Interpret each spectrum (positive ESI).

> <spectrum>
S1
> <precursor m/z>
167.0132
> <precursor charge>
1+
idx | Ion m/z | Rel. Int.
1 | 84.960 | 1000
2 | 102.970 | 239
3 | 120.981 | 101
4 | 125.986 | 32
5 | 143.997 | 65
Reads as inorganic or metal-containing ion. It comes off at 4.2 min.

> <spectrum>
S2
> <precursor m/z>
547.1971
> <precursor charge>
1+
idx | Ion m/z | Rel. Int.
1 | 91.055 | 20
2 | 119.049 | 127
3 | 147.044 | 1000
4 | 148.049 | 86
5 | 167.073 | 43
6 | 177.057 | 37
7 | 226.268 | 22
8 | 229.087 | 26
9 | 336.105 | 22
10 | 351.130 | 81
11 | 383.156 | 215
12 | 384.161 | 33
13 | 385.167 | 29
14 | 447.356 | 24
Tentative composition C31H31O9+. This scan alone may not settle the call. It comes off at 4.3 min.
Assigned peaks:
  147.044 C9H7O2+
  119.049 C8H7O+

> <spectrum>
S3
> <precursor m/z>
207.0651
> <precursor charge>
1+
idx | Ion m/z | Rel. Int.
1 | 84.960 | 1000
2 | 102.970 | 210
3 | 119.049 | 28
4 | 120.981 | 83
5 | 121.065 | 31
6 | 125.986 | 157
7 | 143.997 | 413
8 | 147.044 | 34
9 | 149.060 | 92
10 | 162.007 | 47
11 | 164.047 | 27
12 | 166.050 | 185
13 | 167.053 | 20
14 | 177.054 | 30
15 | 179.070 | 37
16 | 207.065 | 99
Likely calcium adduct ion: CaC5H15N2O4+. It comes off at 4.3 min.

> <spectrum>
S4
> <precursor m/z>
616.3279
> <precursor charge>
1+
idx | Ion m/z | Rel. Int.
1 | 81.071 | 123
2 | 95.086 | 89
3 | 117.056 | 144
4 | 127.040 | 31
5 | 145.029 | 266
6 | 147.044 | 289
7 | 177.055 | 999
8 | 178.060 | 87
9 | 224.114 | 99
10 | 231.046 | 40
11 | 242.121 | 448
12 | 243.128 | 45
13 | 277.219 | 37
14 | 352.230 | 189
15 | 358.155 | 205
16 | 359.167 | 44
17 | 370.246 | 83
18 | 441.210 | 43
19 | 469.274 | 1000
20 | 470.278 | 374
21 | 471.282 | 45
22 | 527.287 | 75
Small ions: 95.086 C7H11+, 81.071 C6H9+. It comes off at 4.3 min.

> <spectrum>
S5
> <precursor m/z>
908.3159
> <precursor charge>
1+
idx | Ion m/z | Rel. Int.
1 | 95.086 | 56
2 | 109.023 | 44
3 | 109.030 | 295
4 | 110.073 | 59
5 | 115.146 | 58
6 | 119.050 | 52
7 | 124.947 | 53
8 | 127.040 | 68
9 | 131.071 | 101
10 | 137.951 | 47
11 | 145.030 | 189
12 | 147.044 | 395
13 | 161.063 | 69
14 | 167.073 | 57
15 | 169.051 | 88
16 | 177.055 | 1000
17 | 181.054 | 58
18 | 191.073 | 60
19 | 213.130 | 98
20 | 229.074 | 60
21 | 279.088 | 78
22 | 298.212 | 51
C42H54NO21+; most likely C42H50O21 as [M+NH4]+. No structure assigned. This scan alone may not settle the call. It comes off at 4.2 min.
Assigned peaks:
  177.055 C10H9O3+
  147.044 C9H7O2+
  131.071 C6H11O3+
  127.040 C6H7O3+
  95.086 C7H11+

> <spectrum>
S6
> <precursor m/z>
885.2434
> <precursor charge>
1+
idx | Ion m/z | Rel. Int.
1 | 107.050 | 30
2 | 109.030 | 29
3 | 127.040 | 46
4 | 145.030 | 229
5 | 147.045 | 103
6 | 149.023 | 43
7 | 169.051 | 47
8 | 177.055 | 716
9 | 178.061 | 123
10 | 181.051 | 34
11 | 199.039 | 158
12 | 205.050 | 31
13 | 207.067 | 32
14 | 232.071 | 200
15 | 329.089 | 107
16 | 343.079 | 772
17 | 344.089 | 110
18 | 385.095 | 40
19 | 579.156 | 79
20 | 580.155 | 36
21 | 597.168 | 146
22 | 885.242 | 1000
Tentatively COc1cc(C=CC(=O)OCC2OC(COC(C)=O)(OC3OC(COC(C)=O)C(O)C(OC(C)=O)C3OC(C)=O)C(OC(=O)C=Cc3ccc(O)c(OC)c3)C2O)ccc1O or a related isomer (C40H46O21, [M+Na]+). It comes off at 4.3 min.
Chance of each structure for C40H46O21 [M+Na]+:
  COc1cc(C=CC(=O)OCC2OC(COC(C)=O)(OC3OC(COC(C)=O)C(OC(C)=O)C(O)C3OC(C)=O)C(OC(=O)C=Cc3ccc(O)c(OC)c3)C2O)ccc1O (30%)
  COc1cc(C=CC(=O)OCC2OC(COC(C)=O)(OC3OC(COC(C)=O)C(O)C(OC(C)=O)C3OC(C)=O)C(OC(=O)C=Cc3ccc(O)c(OC)c3)C2O)ccc1O (19%)
  COc1cc(C=CC(=O)OCC2OC(COC(C)=O)(OC3OC(COC(C)=O)C(OC(C)=O)C(OC(C)=O)C3O)C(OC(=O)C=Cc3ccc(O)c(OC)c3)C2O)ccc1O (12%)
  COc1cc(C=CC(=O)OCC2OC(CO)(OC3OC(COC(C)=O)C(OC(C)=O)C(OC(C)=O)C3OC(C)=O)C(OC(=O)C=Cc3ccc(O)c(OC)c3)C2O)ccc1O (6%)
  other (33%)
Assigned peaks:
  885.242 C40H46NaO21+ (precursor)
  597.168 C23H33O18+
  385.095 C11H22NaO13+
  232.071 C11H13NaO4+•
  205.050 C11H9O4+
  199.039 C12H7O3+
  177.055 C10H9O3+
  149.023 C8H5O3+

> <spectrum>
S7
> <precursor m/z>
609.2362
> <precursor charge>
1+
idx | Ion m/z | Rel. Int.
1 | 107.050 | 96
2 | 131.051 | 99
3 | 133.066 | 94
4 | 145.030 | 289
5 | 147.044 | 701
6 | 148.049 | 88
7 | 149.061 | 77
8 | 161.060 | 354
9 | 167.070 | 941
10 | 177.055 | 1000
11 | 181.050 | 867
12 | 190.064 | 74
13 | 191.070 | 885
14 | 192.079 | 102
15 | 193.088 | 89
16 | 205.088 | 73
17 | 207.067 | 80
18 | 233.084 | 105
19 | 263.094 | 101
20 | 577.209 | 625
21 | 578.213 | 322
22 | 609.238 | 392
Tentative composition C33H37O11+. It comes off at 4.3 min.
Assigned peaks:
  609.238 C33H37O11+ (precursor)
  578.213 C32H34O10+•
  577.209 C32H33O10+ (loss of CH4O)
  192.079 C11H12O3+•
  191.070 C11H11O3+
  181.050 C9H9O4+
  177.055 C10H9O3+
  167.070 C9H11O3+
  161.060 C10H9O2+
  147.044 C9H7O2+
  133.066 C9H9O+
  107.050 C7H7O+

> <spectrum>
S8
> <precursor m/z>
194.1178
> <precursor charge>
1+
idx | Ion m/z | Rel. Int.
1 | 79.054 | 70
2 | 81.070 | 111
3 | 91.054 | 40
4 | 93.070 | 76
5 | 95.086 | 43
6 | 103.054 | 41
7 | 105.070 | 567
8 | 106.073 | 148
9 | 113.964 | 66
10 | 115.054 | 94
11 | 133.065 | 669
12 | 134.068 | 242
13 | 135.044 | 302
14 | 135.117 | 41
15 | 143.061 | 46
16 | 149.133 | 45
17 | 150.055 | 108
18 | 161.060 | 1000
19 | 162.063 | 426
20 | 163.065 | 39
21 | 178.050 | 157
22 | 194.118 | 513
The ion is C11H16NO2+. It comes off at 4.3 min.

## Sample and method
Source: Zea mays with Bacillus subtilis
Mass spectrometer: Q-Exactive
Preparation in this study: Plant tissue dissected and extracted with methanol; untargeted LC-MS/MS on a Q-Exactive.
Treatment: Bacillus subtilis inoculation
Extract: methanol
Material: corn plant tissue
Dataset: Corn-Bacillus Interaction V
